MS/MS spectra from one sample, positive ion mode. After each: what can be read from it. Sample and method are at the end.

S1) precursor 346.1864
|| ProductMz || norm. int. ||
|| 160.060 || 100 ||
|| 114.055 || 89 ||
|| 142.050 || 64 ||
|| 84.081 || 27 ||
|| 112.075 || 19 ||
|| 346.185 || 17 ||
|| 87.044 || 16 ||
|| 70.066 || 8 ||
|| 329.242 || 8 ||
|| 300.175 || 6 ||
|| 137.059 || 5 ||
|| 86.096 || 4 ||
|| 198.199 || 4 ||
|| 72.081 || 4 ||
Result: Small ions: 160.060 C6H10NO4+, 142.050 C6H8NO3+, 114.055 C5H8NO2+, 112.075 C6H10NO+, 87.044 C4H7O2+, 84.081 C5H10N+, 70.066 C4H8N+. Observed at 2.6 min.

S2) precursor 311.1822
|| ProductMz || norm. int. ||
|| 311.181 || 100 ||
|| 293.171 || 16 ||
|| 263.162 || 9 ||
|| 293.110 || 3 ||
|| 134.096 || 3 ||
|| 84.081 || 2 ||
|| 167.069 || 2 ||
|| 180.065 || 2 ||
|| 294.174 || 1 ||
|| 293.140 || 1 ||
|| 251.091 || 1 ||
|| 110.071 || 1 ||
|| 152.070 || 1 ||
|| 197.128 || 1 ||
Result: Losses from the precursor: H2O to 293.171. Small ions: 134.096 C9H12N+, 84.081 C5H10N+. Observed at 2.6 min.

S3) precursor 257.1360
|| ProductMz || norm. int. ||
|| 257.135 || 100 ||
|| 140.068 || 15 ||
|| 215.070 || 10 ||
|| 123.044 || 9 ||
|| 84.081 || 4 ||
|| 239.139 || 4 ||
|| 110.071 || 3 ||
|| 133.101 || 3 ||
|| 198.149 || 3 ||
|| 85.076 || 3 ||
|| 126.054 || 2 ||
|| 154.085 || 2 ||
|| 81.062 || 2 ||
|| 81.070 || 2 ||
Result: Best ion formula, uncertain: C16H18NO2+. What was isolated is the M+1 isotope of that ion. Observed at 2.6 min.

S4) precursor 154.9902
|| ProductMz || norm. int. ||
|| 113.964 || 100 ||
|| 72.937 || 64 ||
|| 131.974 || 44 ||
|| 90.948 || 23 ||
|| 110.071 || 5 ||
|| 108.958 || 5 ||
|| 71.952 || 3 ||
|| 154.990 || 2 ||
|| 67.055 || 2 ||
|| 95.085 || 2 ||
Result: Likely inorganic or metal-containing ion. Observed at 2.6 min.

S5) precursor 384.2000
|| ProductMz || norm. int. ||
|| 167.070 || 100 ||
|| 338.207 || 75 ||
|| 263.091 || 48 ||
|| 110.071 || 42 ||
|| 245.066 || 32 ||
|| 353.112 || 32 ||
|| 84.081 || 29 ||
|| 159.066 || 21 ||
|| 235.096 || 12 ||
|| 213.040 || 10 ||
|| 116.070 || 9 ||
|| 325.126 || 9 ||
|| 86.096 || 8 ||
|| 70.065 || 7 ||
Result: Small ions: 116.070 C5H10NO2+, 110.071 C5H8N3+, 86.096 C5H12N+, 84.081 C5H10N+, 70.065 C4H8N+. Observed at 2.6 min.

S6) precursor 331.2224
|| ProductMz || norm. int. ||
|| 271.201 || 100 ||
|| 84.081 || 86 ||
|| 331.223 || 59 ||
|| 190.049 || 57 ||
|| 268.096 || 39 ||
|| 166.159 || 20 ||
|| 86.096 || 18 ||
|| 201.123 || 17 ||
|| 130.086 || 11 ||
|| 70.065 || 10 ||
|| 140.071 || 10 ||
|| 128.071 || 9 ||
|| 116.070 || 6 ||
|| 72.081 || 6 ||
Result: Best ion formula, uncertain: C16H31N2O5+. Observed at 2.6 min.
Peaks: 70.065 C4H8N+ | 72.081 C4H10N+ | 84.081 C5H10N+ | 86.096 C5H12N+ | 116.070 C5H10NO2+ | 128.071 C6H10NO2+ | 130.086 C6H12NO2+ | 140.071 C7H10NO2+ (C9H21NO3 lost) | 166.159 C11H20N+ (C5H11NO5 lost) | 201.123 C9H17N2O3+ (C7H14O2 lost) | 271.201 C14H27N2O3+ (C2H4O2 lost) | 331.223 C16H31N2O5+ (precursor)

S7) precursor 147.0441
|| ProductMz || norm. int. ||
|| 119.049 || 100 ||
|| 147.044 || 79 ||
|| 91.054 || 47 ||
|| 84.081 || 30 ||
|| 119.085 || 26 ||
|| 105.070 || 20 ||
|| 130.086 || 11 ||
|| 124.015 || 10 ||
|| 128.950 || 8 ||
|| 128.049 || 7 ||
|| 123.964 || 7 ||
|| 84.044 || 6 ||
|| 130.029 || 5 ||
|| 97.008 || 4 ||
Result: Losses from the precursor: CO to 119.049. Small ions: 91.054 C7H7+, 84.081 C5H10N+, 84.044 C4H6NO+. Observed at 2.6 min.

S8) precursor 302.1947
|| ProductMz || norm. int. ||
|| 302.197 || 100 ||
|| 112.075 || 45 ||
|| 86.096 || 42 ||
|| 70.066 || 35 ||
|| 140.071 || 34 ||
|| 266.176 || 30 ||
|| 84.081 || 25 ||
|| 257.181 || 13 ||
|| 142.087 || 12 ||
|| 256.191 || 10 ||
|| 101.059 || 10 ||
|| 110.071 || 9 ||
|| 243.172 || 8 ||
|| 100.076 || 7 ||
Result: Best ion formula, uncertain: C15H28NO5+. This scan alone may not settle the call. Observed at 2.6 min.
Peaks: 70.066 C4H8N+ | 84.081 C5H10N+ | 86.096 C5H12N+ | 100.076 C5H10NO+ | 101.059 C5H9O2+ | 112.075 C6H10NO+ (C9H18O4 lost) | 140.071 C7H10NO2+ (C8H18O3 lost) | 142.087 C7H12NO2+ (C8H16O3 lost) | 256.191 C14H26NO3+ (CH2O2 lost) | 302.197 C15H28NO5+ (precursor)

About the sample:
Species: Mus musculus
MS platform: Q Exactive
Time: necropsy
Material: stool
Method: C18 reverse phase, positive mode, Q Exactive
Extract: methanol-water (1:1)
Latitude and longitude as deposited: 42.06 N, 87.67 W
Treatment: BBS (control)
Strain: C57BL/6N
Sleep: ad libitum
Project: ONR Primary - Stool
